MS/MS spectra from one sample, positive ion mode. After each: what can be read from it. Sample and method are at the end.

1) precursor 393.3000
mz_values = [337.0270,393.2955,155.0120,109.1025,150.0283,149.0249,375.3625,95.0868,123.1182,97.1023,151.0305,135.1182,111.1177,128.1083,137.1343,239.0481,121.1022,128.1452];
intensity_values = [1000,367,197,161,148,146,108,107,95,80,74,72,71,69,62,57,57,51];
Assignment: Small ions: 137.1343 C10H17+, 135.1182 C10H15+, 128.1452 C8H18N+, 123.1182 C9H15+, 121.1022 C9H13+, 111.1177 C8H15+, 109.1025 C8H13+, 97.1023 C7H13+, 95.0868 C7H11+. Formula: undetermined. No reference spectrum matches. Observed at 2755 s.

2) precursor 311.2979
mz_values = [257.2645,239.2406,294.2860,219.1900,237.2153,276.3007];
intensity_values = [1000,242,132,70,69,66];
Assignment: Ion formula C20H39O2+; adduct and structure open. This scan alone may not settle the call. Observed at 2735 s.

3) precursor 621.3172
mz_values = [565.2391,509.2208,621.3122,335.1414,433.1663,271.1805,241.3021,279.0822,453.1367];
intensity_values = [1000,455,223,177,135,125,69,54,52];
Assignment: Ion formula C33H51O7P2+; adduct and structure open. This scan alone may not settle the call. Observed at 2757 s.

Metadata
Organism or sample type: Mus musculus
MS platform: LTQ Orbitrap Velos
Preparation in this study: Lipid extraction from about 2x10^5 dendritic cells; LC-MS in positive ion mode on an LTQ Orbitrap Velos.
Treatment: mock inoculum
Material: dendritic cells
Time: 4 h
Method: lipidomics, positive mode, LTQ Orbitrap Velos
Title: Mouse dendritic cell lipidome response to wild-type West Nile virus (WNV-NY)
